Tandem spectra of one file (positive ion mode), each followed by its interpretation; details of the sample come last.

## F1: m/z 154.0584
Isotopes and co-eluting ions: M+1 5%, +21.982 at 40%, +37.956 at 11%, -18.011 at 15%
m/z=136.048, ab=1000, ann=C4H7N3NaO+ loss of H2O / m/z=48.606, ab=108 /
m/z=41.951, ab=97 / m/z=40.867, ab=96 /
m/z=50.284, ab=96 / m/z=148.377, ab=95 /
m/z=79.547, ab=94
-> The ion is C4H9N3NaO2+. This scan alone may not settle the call. Confidence 0.98. Observed at 8.9 min. Energy setting: 50.
Chance of each structure for C4H9N3O2 [M+Na]+: Creatine, CN(CC(=O)O)C(=N)N, p=14% | 3-Guanidinopropionic acid, NC(N)=NCCC(=O)O, p=4% | something else, p=82%

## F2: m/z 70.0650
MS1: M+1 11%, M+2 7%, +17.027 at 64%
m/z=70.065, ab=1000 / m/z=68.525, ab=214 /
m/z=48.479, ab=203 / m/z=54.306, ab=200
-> Ion formula probably C4H8N+. Possibly formed in the source. Observed at 8.9 min. Energy setting: 50.

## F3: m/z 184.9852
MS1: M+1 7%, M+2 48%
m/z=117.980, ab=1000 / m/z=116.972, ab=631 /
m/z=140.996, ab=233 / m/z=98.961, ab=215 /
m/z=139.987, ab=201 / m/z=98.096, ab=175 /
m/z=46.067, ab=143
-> Likely inorganic or metal-containing ion. Confidence 0.80. Observed at 8.9 min. Energy setting: 50.

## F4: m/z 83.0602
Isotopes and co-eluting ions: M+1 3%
m/z=42.034, ab=1000, ann=C2H4N+ loss of C2H3N / m/z=83.060, ab=288, ann=C4H7N2+ precursor
-> The ion is C4H7N2+. This scan alone may not settle the call. Confidence 0.96. Observed at 8.9 min. Energy setting: 50.

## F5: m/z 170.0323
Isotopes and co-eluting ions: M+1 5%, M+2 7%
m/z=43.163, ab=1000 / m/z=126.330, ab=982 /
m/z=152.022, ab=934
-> The ion is C4H9KN3O2+. Another ion of the same compound would help confirm this. Some main peaks are unassigned, so the spectrum may be mixed. Observed at 8.9 min. Energy setting: 50.

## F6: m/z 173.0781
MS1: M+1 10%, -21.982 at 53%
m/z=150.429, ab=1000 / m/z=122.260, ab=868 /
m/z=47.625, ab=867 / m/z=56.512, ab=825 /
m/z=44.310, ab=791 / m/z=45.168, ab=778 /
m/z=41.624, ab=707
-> The ion is C6H14NaO4+. Another ion of the same compound would help confirm this. Some main peaks are unassigned, so the spectrum may be mixed. Observed at 8.9 min. Energy setting: 50.

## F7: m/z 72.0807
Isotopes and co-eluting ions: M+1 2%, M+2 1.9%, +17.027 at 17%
m/z=72.081, ab=1000, ann=C4H10N+ precursor / m/z=55.054, ab=336, ann=C4H7+ loss of NH3 /
m/z=44.049, ab=137, ann=C2H6N+ loss of C2H4 / m/z=41.256, ab=67
-> Ion C4H10N+, likely [M+H]+ of C4H9N; structure open. Confidence 0.88. Observed at 8.9 min. Energy setting: 50.
Chance of each structure: Pyrrolidine, C1CCNC1 as [M+H]+, p=22% | 1-aminobutan-2-ol, CCC(O)CN as [M+H-H2O]+, p=3% | something else, p=75%

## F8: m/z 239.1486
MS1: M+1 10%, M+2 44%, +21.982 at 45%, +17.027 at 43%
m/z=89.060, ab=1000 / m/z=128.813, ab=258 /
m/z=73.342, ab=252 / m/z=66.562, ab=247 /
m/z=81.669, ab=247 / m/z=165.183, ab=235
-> The ion is C10H23O6+. This scan alone may not settle the call. Some main peaks are unassigned, so the spectrum may be mixed. Observed at 8.9 min. Energy setting: 50.

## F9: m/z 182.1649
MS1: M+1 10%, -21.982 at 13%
m/z=139.123, ab=1000, ann=C8H15N2+ loss of C2H5N / m/z=70.066, ab=350, ann=C4H8N+ /
m/z=97.076, ab=283, ann=C5H9N2+ loss of C5H11N / m/z=51.953, ab=205
-> Ion C10H20N3+, likely [M+H]+ of C10H19N3; structure open. Confidence 0.80. Observed at 8.9 min. Energy setting: 50.

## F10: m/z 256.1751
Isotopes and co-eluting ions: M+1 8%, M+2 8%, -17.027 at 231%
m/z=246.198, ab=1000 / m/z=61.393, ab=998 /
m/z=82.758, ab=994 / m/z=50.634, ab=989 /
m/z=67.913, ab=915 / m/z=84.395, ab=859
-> The ion is C10H26NO6+. Another ion of the same compound would help confirm this. Some main peaks are unassigned, so the spectrum may be mixed. Observed at 8.9 min. Energy setting: 50.

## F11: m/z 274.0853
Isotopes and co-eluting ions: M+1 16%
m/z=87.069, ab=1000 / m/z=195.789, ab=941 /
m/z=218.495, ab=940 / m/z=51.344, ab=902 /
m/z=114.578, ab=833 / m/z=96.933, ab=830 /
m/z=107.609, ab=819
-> Ion formula probably C10H16N3O4S+. This scan alone may not settle the call. Some main peaks are unassigned, so the spectrum may be mixed. Observed at 8.9 min. Energy setting: 50.

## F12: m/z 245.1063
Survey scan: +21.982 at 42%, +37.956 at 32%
m/z=184.090, ab=1000, ann=C8H14N3S+ loss of CH3NO2 / m/z=111.937, ab=356 /
m/z=80.480, ab=318
-> The ion is C9H17N4O2S+. This scan alone may not settle the call. Confidence 0.93. Observed at 8.9 min. Energy setting: 50.

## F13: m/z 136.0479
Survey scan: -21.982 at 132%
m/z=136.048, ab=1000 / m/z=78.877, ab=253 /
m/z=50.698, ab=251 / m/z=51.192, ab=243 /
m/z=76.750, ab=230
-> Ion formula probably C4H7N3NaO+. Another ion of the same compound would help confirm this. Observed at 8.9 min. Energy setting: 50.

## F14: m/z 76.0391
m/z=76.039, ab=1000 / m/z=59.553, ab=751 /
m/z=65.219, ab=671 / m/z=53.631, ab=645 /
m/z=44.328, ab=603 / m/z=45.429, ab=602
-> Ion formula probably C2H6NO2+. This scan alone may not settle the call. Some main peaks are unassigned, so the spectrum may be mixed. Observed at 8.9 min. Energy setting: 50.

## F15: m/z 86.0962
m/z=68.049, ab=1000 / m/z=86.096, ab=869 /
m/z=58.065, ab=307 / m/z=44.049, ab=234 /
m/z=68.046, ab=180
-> Ion C5H12N+, likely [M+H]+ of C5H11N; structure open. The spectrum may be mixed. Observed at 8.9 min. Energy setting: 50.

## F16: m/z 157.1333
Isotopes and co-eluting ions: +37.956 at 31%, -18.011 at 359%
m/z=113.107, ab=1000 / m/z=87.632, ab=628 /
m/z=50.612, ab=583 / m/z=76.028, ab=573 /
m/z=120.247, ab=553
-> The ion is C8H17N2O+. This scan alone may not settle the call. Some main peaks are unassigned, so the spectrum may be mixed. Observed at 8.9 min. Energy setting: 50.

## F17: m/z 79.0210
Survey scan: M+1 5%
m/z=79.021, ab=1000, ann=C2H7OS+ precursor / m/z=63.998, ab=218 /
m/z=61.011, ab=105, ann=C2H5S+ loss of H2O / m/z=50.710, ab=55 /
m/z=73.943, ab=53
-> [M+H]+ of C2H6OS; a weak lead is Dimethyl sulfoxide, C[S+](C)[O-] or something close to it. Confidence 0.53. Observed at 8.9 min. Energy setting: 50.
Chance of each structure for C2H6OS [M+H]+: Dimethyl sulfoxide, C[S+](C)[O-], p=43% | 2-Mercaptoethanol, OCCS, p=9% | 1-sulfanylethanol, CC(O)S, p=8% | something else, p=40%

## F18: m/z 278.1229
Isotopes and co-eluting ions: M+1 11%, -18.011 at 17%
m/z=260.114, ab=1000 / m/z=242.103, ab=828, ann=C11H16NO5+ loss of 2 H2O /
m/z=70.065, ab=587, ann=C4H8N+ / m/z=189.075, ab=513, ann=C8H13O5+ loss of C3H7NO2
-> Ion formula probably C11H20NO7+. Confidence 0.72. Observed at 8.9 min. Energy setting: 50.
Chance of each structure for C11H19NO7 [M+H]+: O=CC(O)C(O)C(O)C(O)COC(=O)C1CCCN1, p=18% | O=C(OCC1OC(O)C(O)C(O)C1O)C1CCCN1, p=5% | O=C(OCC1(O)OC(CO)C(O)C1O)C1CCCN1, p=4% | O=C(OC1C(O)OC(CO)C(O)C1O)C1CCCN1, p=3% | N-(1-Deoxy-1-fructosyl)proline, O=C(O)C1CCCN1CC1(O)OC(CO)C(O)C1O, p=3% | something else, p=67%

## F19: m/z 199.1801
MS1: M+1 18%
m/z=74.096, ab=1000, ann=C4H12N+ / m/z=100.076, ab=304, ann=C5H10NO+ loss of C6H13N /
m/z=129.449, ab=273 / m/z=50.190, ab=237 /
m/z=104.819, ab=225 / m/z=64.426, ab=218
-> Ion C11H23N2O+, likely [M+H]+ of C11H22N2O; structure open. Class: Organic carbonic acids and derivatives. Confidence 0.89. Observed at 8.9 min. Energy setting: 50.
Chance of each structure for C11H22N2O [M+H]+: 3-cyclohexyl-1,1-diethylurea, CCN(CC)C(=O)NC1CCCCC1, p=22% | something else, p=78%

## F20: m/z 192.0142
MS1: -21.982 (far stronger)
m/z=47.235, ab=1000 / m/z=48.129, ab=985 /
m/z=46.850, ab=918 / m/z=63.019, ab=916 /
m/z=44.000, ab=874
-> Ion formula probably C4H8KN3NaO2+. Another ion of the same compound would help confirm this. Some main peaks are unassigned, so the spectrum may be mixed. Observed at 8.9 min. Energy setting: 50.

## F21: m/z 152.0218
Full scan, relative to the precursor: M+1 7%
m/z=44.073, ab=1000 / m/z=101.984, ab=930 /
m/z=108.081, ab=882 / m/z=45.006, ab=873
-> The ion is C4H7KN3O+. Another ion of the same compound would help confirm this. Some main peaks are unassigned, so the spectrum may be mixed. Observed at 8.9 min. Energy setting: 50.

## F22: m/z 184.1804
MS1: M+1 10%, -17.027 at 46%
m/z=72.081, ab=1000, ann=C4H10N+ / m/z=113.108, ab=688, ann=C6H13N2+ loss of C4H9N /
m/z=85.507, ab=220 / m/z=169.064, ab=217 /
m/z=83.509, ab=204 / m/z=102.528, ab=195
-> Ion C10H22N3+, likely [M+H]+ of C10H21N3; structure open. Confidence 0.78. Observed at 8.9 min. Energy setting: 50.

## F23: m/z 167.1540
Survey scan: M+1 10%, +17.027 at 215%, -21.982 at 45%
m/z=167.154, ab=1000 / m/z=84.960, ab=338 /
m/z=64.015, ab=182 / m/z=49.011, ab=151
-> Ion formula probably C10H19N2+. Observed at 8.9 min. Energy setting: 50.

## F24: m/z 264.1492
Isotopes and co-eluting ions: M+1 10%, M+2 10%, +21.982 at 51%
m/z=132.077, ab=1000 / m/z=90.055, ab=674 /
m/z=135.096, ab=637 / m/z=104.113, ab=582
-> The ion is C8H19N6O4+. The selected precursor is its M+1 isotope peak. Confidence 0.98. Observed at 8.9 min. Energy setting: 50.

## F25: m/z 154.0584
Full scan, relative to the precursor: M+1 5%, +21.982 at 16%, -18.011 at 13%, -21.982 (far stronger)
m/z=136.048, ab=1000, ann=C4H7N3NaO+ loss of H2O / m/z=154.058, ab=77, ann=C4H9N3NaO2+ precursor
-> Ion C4H9N3NaO2+, likely [M+Na]+ of C4H9N3O2; structure open. Class: Carboxylic acids and derivatives. This scan alone may not settle the call. Confidence 0.78. Observed at 8.9 min. Energy setting: 50.
Chance of each structure for C4H9N3O2 [M+Na]+: Creatine, CN(CC(=O)O)C(=N)N, p=39% | something else, p=61%

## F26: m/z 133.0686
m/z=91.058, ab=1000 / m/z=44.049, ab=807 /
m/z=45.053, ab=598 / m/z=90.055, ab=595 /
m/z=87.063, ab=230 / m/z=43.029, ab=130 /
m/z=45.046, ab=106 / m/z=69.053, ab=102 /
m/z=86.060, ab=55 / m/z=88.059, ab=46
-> The ion is C5H10NO3+. The selected precursor is its M+1 isotope peak. The spectrum may be mixed. Observed at 8.9 min. Energy setting: 50.

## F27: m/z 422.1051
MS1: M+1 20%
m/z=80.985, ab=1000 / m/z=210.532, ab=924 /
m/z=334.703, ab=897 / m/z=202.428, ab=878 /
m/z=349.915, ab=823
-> The ion is C14H25KNO11+. Another ion of the same compound would help confirm this. Some main peaks are unassigned, so the spectrum may be mixed. Observed at 9.0 min. Energy setting: 50.

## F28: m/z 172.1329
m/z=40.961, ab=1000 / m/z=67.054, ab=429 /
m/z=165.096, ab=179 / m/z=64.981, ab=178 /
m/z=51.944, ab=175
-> The ion is C9H18NO2+. Some main peaks are unassigned, so the spectrum may be mixed. The spectrum may be mixed. Observed at 9.0 min. Energy setting: 50.

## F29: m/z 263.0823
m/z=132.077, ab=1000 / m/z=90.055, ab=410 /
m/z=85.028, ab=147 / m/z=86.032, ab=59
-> Ion formula probably C8H20KN2O3S+. Another ion of the same compound would help confirm this. The spectrum may be mixed. Observed at 9.0 min. Energy setting: 50.

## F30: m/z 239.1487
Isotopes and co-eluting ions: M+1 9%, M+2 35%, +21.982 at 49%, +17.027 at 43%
m/z=89.060, ab=1000, ann=C4H9O2+ / m/z=65.764, ab=246 /
m/z=126.040, ab=242 / m/z=141.566, ab=220
-> The ion is C10H23O6+. This scan alone may not settle the call. Confidence 0.96. Observed at 9.0 min. Energy setting: 50.
Chance of each structure for C10H22O6 [M+H]+: pentaethylene glycol, OCCOCCOCCOCCOCCO, p=26% | something else, p=74%

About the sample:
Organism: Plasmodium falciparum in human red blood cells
Instrument: Thermo Orbitrap Exploris 240
Sample metadata: material: red blood cells; dose: 41 µM; health: infected; strain: PfD7-GFP; time: 12 h; chromatography: HILIC; Atlantis Premier BEH Z-HILIC (100 x 2.1mm, 1.7um)
Dataset: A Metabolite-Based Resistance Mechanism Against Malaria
